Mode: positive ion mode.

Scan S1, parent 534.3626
69.071 32 C5H9+
71.050 96 C4H7O+
81.070 76 C6H9+
85.029 92 C4H5O2+
95.086 49 C7H11+
121.101 35 C9H13+
123.117 73 C9H15+
129.054 31 C6H9O3+
135.117 49 C10H15+
137.132 69 C10H17+
139.111 100 C9H15O+
147.116 34 C11H15+
153.127 72 C10H17O+
157.122 87 C9H17O2+
161.132 35 C12H17+
165.127 38 C11H17O+
171.138 69 C10H19O2+
175.133 47 C9H19O3+
179.143 51 C12H19O+
189.148 44 C10H21O3+
197.153 31 C12H21O2+
371.278 40
Assignment: Tentative composition C27H52NO9+. This scan alone may not settle the call. It comes off at 5.2 min.

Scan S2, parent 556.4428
89.060 100 C4H9O2+
133.086 51 C6H13O3+
177.113 11 C8H17O4+
371.228 61 C16H35O9+ loss of C12H27N
382.970 7
556.443 27 precursor
Assignment: [M+NH4]+ of C28H58O9; probably Octaethylene glycol monododecyl ether, CCCCCCCCCCCCOCCOCCOCCOCCOCCOCCOCCOCCO or a near isomer. Likely class: Organooxygen compounds. It comes off at 5.3 min.
Candidates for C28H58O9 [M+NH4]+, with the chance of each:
- 74% Octaethylene glycol monododecyl ether, CCCCCCCCCCCCOCCOCCOCCOCCOCCOCCOCCOCCO
- 26% not listed

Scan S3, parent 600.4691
89.060 100 C4H9O2+
133.086 50 C6H13O3+
177.113 11 C8H17O4+
415.253 39 C18H39O10+ loss of C12H27N
600.469 33 precursor
Assignment: [M+NH4]+ of C30H62O10; probably Polidocanol, CCCCCCCCCCCCOCCOCCOCCOCCOCCOCCOCCOCCOCCO or a near isomer. It comes off at 5.3 min.
Candidates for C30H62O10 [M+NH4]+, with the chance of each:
- 71% Polidocanol, CCCCCCCCCCCCOCCOCCOCCOCCOCCOCCOCCOCCOCCO
- 29% not listed

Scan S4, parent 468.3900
89.060 100
133.086 48
177.113 13
283.175 88 C12H27O7+ loss of C12H27N
451.363 10 C24H51O7+ loss of NH3
468.388 13 precursor
Assignment: Likely formula C24H50O7 ([M+NH4]+, ion C24H54NO7+). It comes off at 5.3 min.
Candidates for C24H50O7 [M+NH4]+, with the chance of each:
- 27% Hexaethylene glycol monododecyl ether, CCCCCCCCCCCCOCCOCCOCCOCCOCCOCCO
- 5% CCCCCCCCCCC(C)OCCOCCOCCOCCOCCOCCO (in silico)
- 68% not listed

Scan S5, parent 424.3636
89.060 100
133.086 50
151.097 4
177.112 4
239.149 91 C10H23O6+ loss of C12H27N
382.945 7
382.987 4
407.337 12 C22H47O6+ loss of NH3
Assignment: [M+NH4]+ of C22H46O6; probably Laureth-5, CCCCCCCCCCCCOCCOCCOCCOCCOCCO or a near isomer. It comes off at 5.4 min.
Candidates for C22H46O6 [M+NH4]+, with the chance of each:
- 41% Laureth-5, CCCCCCCCCCCCOCCOCCOCCOCCOCCO
- 17% CCCCCCCCCCC(C)OCCOCCOCCOCCOCCO
- 9% CCCCCCCCCC(CC)OCCOCCOCCOCCOCCO
- 4% CCCCCCCC(CCCC)OCCOCCOCCOCCOCCO
- 29% not listed

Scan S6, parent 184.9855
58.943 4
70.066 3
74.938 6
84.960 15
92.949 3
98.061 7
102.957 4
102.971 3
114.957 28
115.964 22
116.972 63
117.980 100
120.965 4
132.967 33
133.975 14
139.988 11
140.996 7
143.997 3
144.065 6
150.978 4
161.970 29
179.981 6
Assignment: Reads as inorganic or metal-containing ion. It comes off at 5.4 min.

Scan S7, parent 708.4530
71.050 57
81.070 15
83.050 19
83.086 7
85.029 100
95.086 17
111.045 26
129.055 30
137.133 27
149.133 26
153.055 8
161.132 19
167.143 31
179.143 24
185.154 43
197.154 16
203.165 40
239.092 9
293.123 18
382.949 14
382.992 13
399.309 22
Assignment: Fragments with one fitting formula: 167.143 C11H19O+, 161.132 C12H17+, 153.055 C8H9O3+, 149.133 C11H17+, 137.133 C10H17+, 129.055 C6H9O3+, 111.045 C6H7O2+, 95.086 C7H11+, 83.086 C6H11+, 83.050 C5H7O+, 81.070 C6H9+. No formula scored well. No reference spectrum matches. It comes off at 5.4 min.

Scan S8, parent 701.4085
71.050 1
85.029 1
169.047 4 C6H10NaO4+
239.163 4 C12H24NaO3+
315.105 22 C12H20NaO8+
333.115 4 C12H22NaO9+
382.919 1
382.960 2
383.003 1
385.220 2 C18H34NaO7+
409.293 23 C22H42NaO5+
531.276 5
555.349 8
701.409 100 precursor
Assignment: Tentatively CCCCCCCCCC(CC(=O)O)OC(=O)CC(CCCCCCC)OC1OC(C)C(O)C(O)C1OC1OC(C)C(O)C(O)C1O or a related isomer (C34H62O13, [M+Na]+). It comes off at 5.4 min.
Candidates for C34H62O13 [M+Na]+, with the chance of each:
- 38% CCCCCCCCCC(CC(=O)O)OC(=O)CC(CCCCCCC)OC1OC(C)C(O)C(O)C1OC1OC(C)C(O)C(O)C1O
- 62% not listed

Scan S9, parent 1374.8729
95.086 8 C7H11+
97.065 11 C6H9O+
97.102 6 C7H13+
107.086 9 C8H11+
111.044 27 C6H7O2+
111.081 6 C7H11O+
129.055 25 C6H9O3+
135.117 31 C10H15+
147.065 6 C6H11O4+
153.054 11 C8H9O3+
153.127 61 C10H17O+
163.148 36 C12H19+
171.138 45 C10H19O2+
181.159 39 C12H21O+
189.148 10 C10H21O3+
199.169 43 C12H23O2+
217.180 9 C12H25O3+
239.091 9 C12H15O5+
275.114 6
293.123 31 C12H21O8+
369.300 12 C22H41O4+
387.310 100 C22H43O5+
Assignment: Tentatively CCCCCCCCCC(CC(=O)OC(CCCCCCC)CC(=O)O)OC1OC(C)C(O)C(O)C1OC1OC(C)C(O)C(O)C1O or a related isomer (C34H62O13, [2M+NH4]+). Likely class: Fatty Acyls. Another ion of the same compound would help confirm this. It comes off at 5.5 min.

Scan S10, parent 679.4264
69.071 35 C5H9+
71.050 41 C4H7O+
83.050 40 C5H7O+
83.086 27 C6H11+
85.029 97 C4H5O2+
97.065 23 C6H9O+
107.086 23 C8H11+
111.044 43 C6H7O2+
129.055 48 C6H9O3+
135.117 60 C10H15+
153.055 19 C8H9O3+
153.128 100 C10H17O+
163.148 58 C12H19+
171.138 84 C10H19O2+
181.159 59 C12H21O+
189.149 24 C10H21O3+
199.169 79 C12H23O2+
217.179 22 C12H25O3+
239.091 27 C12H15O5+
257.102 20 C12H17O6+
293.123 76 C12H21O8+
387.309 24
Assignment: Tentatively CCCCCCCCCC(CC(=O)OC(CCCCCCC)CC(=O)O)OC1OC(C)C(O)C(O)C1OC1OC(C)C(O)C(O)C1O or a related isomer (C34H62O13, [M+H]+). It comes off at 5.5 min.
Candidates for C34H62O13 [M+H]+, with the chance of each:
- 17% CCCCCCCCCC(CC(=O)OC(CCCCCCC)CC(=O)O)OC1OC(C)C(O)C(O)C1OC1OC(C)C(O)C(O)C1O
- 14% CCCCCCCCCC(CC(=O)O)OC(=O)CC(CCCCCCC)OC1OC(C)C(O)C(O)C1OC1OC(C)C(O)C(O)C1O
- 69% not listed

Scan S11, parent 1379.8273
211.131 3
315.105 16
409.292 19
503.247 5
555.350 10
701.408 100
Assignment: The ion is C68H124NaO26+. Another ion of the same compound would help confirm this. Much of the strong signal is not assigned to this ion. It comes off at 5.5 min.

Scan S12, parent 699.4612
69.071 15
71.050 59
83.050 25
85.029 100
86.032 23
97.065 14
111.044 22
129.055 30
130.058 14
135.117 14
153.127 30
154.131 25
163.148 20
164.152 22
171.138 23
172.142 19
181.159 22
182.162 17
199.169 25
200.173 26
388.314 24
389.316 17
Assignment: Fragments with one fitting formula: 171.138 C10H19O2+, 163.148 C12H19+, 153.127 C10H17O+, 135.117 C10H15+, 129.055 C6H9O3+, 111.044 C6H7O2+, 97.065 C6H9O+, 85.029 C4H5O2+. No formula scored well. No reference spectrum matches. It comes off at 5.5 min.

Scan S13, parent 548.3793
67.055 13 C5H7+
69.071 24 C5H9+
71.050 58 C4H7O+
81.071 42 C6H9+
83.086 10 C6H11+
85.029 60 C4H5O2+
93.070 13 C7H9+
95.086 43 C7H11+
97.065 15 C6H9O+
107.086 13 C8H11+
119.086 17 C9H11+
129.055 15 C6H9O3+
133.101 10 C10H13+
135.117 65 C10H15+
137.133 83 C10H17+
153.127 100 C10H17O+
161.133 45 C12H17+
171.138 89 C10H19O2+
179.143 56 C12H19O+
189.149 57 C10H21O3+
197.154 31 C12H21O2+
385.295 22 C22H41O5+ loss of C6H13NO4
Assignment: Likely formula C28H50O9 ([M+NH4]+, ion C28H54NO9+). It comes off at 5.5 min.
Candidates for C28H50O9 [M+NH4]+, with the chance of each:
- 29% CCCCCCC=CCC(CC(=O)OC(CCCCCCC)CC(=O)O)OC1OC(C)C(O)C(O)C1O
- 4% CCCCCCC=CCC(CC(=O)O)OC(=O)CC(CCCCCCC)OC1OC(C)C(O)C(O)C1O (in silico)
- 67% not listed

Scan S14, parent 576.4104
71.050 11 C4H7O+
81.070 14 C6H9+
85.029 8 C4H5O2+
95.086 12 C7H11+
104.992 13
114.130 8
137.133 40 C10H17+
153.127 45 C10H17O+
171.138 70 C10H19O2+
179.143 33 C12H19O+
189.148 53 C10H21O3+
192.123 11 C8H18NO4+
197.153 10 C12H21O2+
333.675 8
379.170 10
380.173 15
382.939 12
382.978 11
385.294 43 C22H41O5+ loss of C8H17NO4
503.102 8
524.609 8
576.410 100 precursor
Assignment: Tentative composition C30H58NO9+. The call may need more than this one scan. It comes off at 5.5 min.
Candidates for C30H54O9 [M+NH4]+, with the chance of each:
- 36% Anapoe-X-114, CC(C)(C)CC(C)(C)c1ccc(OCCOCCOCCOCCOCCOCCOCCOCCO)cc1
- 4% CCCCCCCCc1ccc(OCCOCCOCCOCCOCCOCCOCCOCCO)cc1
- 60% not listed

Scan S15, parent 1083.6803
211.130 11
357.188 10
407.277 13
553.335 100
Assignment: The ion is C56H100NaO18+. Another ion of the same compound would help confirm this. Much of the strong signal is not assigned to this ion. It comes off at 5.5 min.

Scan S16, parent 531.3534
67.055 19 C5H7+
69.071 35 C5H9+
71.050 9 C4H7O+
81.071 61 C6H9+
83.086 15 C6H11+
93.070 16 C7H9+
95.086 58 C7H11+
97.065 17 C6H9O+
105.070 13 C8H9+
107.086 22 C8H11+
109.101 11 C8H13+
111.117 10 C8H15+
119.086 16 C9H11+
133.101 10 C10H13+
135.117 79 C10H15+
137.132 94 C10H17+
153.127 91 C10H17O+
161.133 48 C12H17+
171.138 100 C10H19O2+
179.143 55 C12H19O+
189.149 40 C10H21O3+
197.153 25 C12H21O2+
Assignment: Likely formula C28H50O9 ([M+H]+, ion C28H51O9+). It comes off at 5.5 min.
Candidates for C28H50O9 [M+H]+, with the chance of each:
- 30% CCCCCCC=CCC(CC(=O)OC(CCCCCCC)CC(=O)O)OC1OC(C)C(O)C(O)C1O
- 5% CCCCCCC=CCC(CC(=O)O)OC(=O)CC(CCCCCCC)OC1OC(C)C(O)C(O)C1O (in silico)
- 65% not listed

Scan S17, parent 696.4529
69.071 16 C5H9+
71.050 64 C4H7O+
83.050 28 C5H7O+
85.029 100 C4H5O2+
97.065 13 C6H9O+
107.086 11 C8H11+
111.044 30 C6H7O2+
129.055 33 C6H9O3+
135.117 29 C10H15+
147.065 11 C6H11O4+
153.054 15 C8H9O3+
153.127 52 C10H17O+
163.148 28 C12H19+
171.138 40 C10H19O2+
181.159 33 C12H21O+
189.149 13 C10H21O3+
199.169 53 C12H23O2+
217.180 20 C12H25O3+
239.092 14 C12H15O5+
293.123 30 C12H21O8+
369.300 19 C22H41O4+
387.310 50 C22H43O5+
Assignment: Tentatively CCCCCCCCCC(CC(=O)OC(CCCCCCC)CC(=O)O)OC1OC(C)C(O)C(O)C1OC1OC(C)C(O)C(O)C1O or a related isomer (C34H62O13, [M+NH4]+). It comes off at 5.5 min.
Candidates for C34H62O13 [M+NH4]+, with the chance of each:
- 8% CCCCCCCCCC(CC(=O)OC(CCCCCCC)CC(=O)O)OC1OC(C)C(O)C(O)C1OC1OC(C)C(O)C(O)C1O
- 5% CCCCCCCCCC(CC(=O)O)OC(=O)CC(CCCCCCC)OC1OC(C)C(O)C(O)C1OC1OC(C)C(O)C(O)C1O
- 87% not listed

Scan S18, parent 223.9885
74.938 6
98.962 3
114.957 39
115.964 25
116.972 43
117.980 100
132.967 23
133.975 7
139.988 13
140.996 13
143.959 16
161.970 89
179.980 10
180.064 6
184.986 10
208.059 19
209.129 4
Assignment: Reads as inorganic or metal-containing ion. It comes off at 5.6 min.

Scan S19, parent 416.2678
57.071 26 C4H9+
71.086 23 C5H11+
85.102 15 C6H13+
89.060 80 C4H9O2+
133.086 15 C6H13O3+
151.097 34 C6H15O4+
319.284 100 C18H39O4+ loss of H3NO3S
336.309 4
Assignment: Tentatively 2-[2-(2-dodecoxyethoxy)ethoxy]ethyl hydrogen sulfate, CCCCCCCCCCCCOCCOCCOCCOS(=O)(=O)O or a related isomer (C18H38O7S, [M+NH4]+). Likely class: Organic sulfuric acids and derivatives. It comes off at 5.6 min.
Candidates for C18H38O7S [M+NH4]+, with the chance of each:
- 69% 2-[2-(2-dodecoxyethoxy)ethoxy]ethyl hydrogen sulfate, CCCCCCCCCCCCOCCOCCOCCOS(=O)(=O)O
- 31% not listed

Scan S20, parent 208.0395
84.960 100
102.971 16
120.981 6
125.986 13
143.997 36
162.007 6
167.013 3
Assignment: Probably not a sample metabolite as such: calcium adduct ion, CaC7H10N3O2+. It comes off at 5.6 min.

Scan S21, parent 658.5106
87.045 5 C4H7O2+
89.060 100 C4H9O2+
133.086 48 C6H13O3+
177.112 14 C8H17O4+
459.279 51 C20H43O11+ loss of C13H29N
658.508 45 precursor
Assignment: Likely formula C33H68O11 ([M+NH4]+, ion C33H72NO11+). Likely class: Organooxygen compounds. It comes off at 5.6 min.
Candidates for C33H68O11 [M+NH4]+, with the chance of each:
- 23% C13-Alcohol-10-ethoxylate, CCCCCCCCCCCCCOCCOCCOCCOCCOCCOCCOCCOCCOCCOCCO
- 20% CCCCCCCCCCCC(C)OCCOCCOCCOCCOCCOCCOCCOCCOCCOCCO
- 5% CC(C)CCCCCCCCCCOCCOCCOCCOCCOCCOCCOCCOCCOCCOCCO
- 52% not listed

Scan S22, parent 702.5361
87.045 12 C4H7O2+
89.060 100 C4H9O2+
92.010 3
133.086 41 C6H13O3+
177.112 10 C8H17O4+
260.036 4
503.307 40 C22H47O12+ loss of C13H29N
702.536 54 precursor
Assignment: Tentative composition C35H76NO12+. It comes off at 5.6 min.
Candidates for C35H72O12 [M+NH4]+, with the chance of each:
- 41% CCCCCCCCCCCCCOCCOCCOCCOCCOCCOCCOCCOCCOCCOCCOCCO
- 59% not listed

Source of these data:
Organism: Pseudomonas aeruginosa
Instrument: Q Exactive Focus
Study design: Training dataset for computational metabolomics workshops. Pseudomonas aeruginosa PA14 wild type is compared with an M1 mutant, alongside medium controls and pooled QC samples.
Preparation in this study: UHPLC-HRMS on a Q Exactive Focus in positive ionisation mode.
Method: UHPLC-HRMS Q Exactive Focus positive mode
Genotype: M1 mutant
Strain: PA14
Data set: PA M1 PA14 dataset workshop material
Tags: workshop, pseudomonas aeruginosa
